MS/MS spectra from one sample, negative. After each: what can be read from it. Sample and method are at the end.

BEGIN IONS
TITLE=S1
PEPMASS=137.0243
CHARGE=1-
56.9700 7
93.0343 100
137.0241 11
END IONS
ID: Best ion formula, uncertain: C7H5O3-. Possibly formed in the source. RT 7.1 min. CE 35.
Annotated peaks: 137.0241 precursor | 93.0343 C6H5O-

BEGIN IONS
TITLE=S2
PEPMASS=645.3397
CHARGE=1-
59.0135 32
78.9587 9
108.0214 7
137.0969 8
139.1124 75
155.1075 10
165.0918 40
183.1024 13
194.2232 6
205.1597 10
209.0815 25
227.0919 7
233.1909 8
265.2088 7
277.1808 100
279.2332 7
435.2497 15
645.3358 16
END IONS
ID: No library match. Formula candidates: C34H49N2O10- (84% of fragment height). If right, neutral C34H50N2O10, [M-H]-. Assuming C34H49N2O10-: assigned ions: 435.2497 C23H35N2O6-, 279.2332 C18H31O2-, 277.1808 C17H25O3-, 233.1909 C16H25O-, 227.0919 C11H15O5-, 209.0815 C11H13O4-, 205.1597 C14H21O-, 183.1024 C10H15O3-, 165.0918 C10H13O2-, 155.1075 C9H15O2-, 139.1124 C9H15O-, 137.0969 C9H13O-, 59.0135 C2H3O2-. RT 10.2 min. CE 35.

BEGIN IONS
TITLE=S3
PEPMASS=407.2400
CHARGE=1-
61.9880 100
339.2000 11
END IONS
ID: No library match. Formula candidates: C18H35N2O8- (55% of fragment height). RT 9.3 min. CE 35.

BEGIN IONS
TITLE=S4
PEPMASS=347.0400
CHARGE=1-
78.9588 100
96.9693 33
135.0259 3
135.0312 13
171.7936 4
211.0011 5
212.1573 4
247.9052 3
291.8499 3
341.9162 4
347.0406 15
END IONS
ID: Likely Inosine-5'-monophosphate, O=c1nc[nH]c2c1ncn2C1OC(COP(=O)(O)O)C(O)C1O (C10H13N4O8P, [M-H]-). RT 3.2 min. CE 35.
Annotated peaks: 347.0406 precursor | 211.0011 C5H8O7P- (piece *C1OC(COP(=O)(O)O)C(O)C1O) | 135.0312 C5H3N4O- (piece *n1cnc2c(=O)nc[nH]c21) | 96.9693 H2O4P- dihydrogen phosphate | 78.9588 O3P- metaphosphate
Candidates for C10H13N4O8P [M-H]-, with the chance of each: Inosine-5'-monophosphate, O=c1nc[nH]c2c1ncn2C1OC(COP(=O)(O)O)C(O)C1O: 0.89 | other: 0.11

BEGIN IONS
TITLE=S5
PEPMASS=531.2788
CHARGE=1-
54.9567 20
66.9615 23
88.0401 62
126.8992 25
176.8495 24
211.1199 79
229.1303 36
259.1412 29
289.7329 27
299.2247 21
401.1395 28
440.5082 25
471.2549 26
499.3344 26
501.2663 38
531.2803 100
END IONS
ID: The ion is C22H39N6O9-. This scan alone may not settle the call. RT 6.9 min. CE 35.
Annotated peaks: 531.2803 precursor | 501.2663 C21H37N6O8- | 259.1412 C10H19N4O4- | 229.1303 C9H17N4O3- | 211.1199 C9H15N4O2- | 88.0401 C3H6NO2-

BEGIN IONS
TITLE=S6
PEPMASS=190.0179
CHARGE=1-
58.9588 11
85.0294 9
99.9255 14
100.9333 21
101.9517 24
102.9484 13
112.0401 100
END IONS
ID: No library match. No confident formula. RT 2.9 min. CE 35.

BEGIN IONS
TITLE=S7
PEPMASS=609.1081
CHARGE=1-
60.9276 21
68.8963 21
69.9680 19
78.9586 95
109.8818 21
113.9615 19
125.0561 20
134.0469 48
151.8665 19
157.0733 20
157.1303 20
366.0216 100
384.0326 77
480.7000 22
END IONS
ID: Tentatively Nc1ccn(C2OC(COP(=O)(O)OC3C(CO)OC(n4cnc5c(=O)[nH]c(N)nc54)C3O)C(O)C2O)c(=O)n1 or a related isomer (C19H25N8O12P, [M+Na-2H]-). This ion alone may not settle the call. RT 4.5 min. CE 35.
Annotated peaks: 157.0733 C5H9N4O2- | 78.9586 O3P-

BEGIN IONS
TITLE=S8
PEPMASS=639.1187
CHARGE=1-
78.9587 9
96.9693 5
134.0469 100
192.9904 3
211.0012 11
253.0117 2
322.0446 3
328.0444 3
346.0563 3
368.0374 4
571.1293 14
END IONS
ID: Tentatively Nc1ccn(C2OC(COP(=O)(O)OC3C(CO)OC(n4cnc5c(N)ncnc54)C3O)C(O)C2O)c(=O)n1 or a related isomer (C19H25N8O11P, [M-H+HCOONa]-). Likely class: Pyrimidine nucleotides. This ion alone may not settle the call. RT 4.5 min. CE 35.
Annotated peaks: 571.1293 C19H24N8O11P- | 96.9693 H2O4P- | 78.9587 O3P-

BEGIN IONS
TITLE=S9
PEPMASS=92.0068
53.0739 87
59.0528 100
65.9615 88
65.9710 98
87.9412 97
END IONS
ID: Likely inorganic or metal-containing ion. RT 11.2 min. CE 35.

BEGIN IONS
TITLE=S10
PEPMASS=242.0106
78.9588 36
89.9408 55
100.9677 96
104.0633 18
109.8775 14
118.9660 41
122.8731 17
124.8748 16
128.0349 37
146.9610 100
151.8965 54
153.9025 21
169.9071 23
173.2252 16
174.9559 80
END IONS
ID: Likely inorganic or metal-containing ion. RT 2.9 min. CE 35.

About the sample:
Source: Homo sapiens
Instrument: Thermo Fusion Tribrid Orbitrap
Clinical group: ulcerative colitis
Material: colon biopsy
Treatment: before FMT-AID
Sample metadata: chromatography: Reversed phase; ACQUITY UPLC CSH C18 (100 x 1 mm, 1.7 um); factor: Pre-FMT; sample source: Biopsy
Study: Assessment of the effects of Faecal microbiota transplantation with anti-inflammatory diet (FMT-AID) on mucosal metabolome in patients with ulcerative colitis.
